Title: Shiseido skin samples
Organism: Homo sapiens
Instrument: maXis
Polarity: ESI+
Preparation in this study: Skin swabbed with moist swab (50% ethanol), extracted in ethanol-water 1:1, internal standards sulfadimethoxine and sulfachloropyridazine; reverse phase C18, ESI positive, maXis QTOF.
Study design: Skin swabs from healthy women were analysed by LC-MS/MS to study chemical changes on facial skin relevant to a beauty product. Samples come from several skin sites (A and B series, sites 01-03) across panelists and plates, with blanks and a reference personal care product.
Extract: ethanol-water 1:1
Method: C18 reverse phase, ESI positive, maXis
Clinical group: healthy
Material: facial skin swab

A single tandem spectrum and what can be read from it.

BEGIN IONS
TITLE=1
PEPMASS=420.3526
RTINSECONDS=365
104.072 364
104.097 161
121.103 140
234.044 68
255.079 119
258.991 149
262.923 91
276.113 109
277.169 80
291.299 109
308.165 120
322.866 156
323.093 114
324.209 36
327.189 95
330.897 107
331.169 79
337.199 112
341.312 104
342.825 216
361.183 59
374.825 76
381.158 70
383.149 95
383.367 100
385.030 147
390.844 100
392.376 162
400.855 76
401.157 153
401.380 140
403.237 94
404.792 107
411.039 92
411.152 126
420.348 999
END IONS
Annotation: Unassigned.
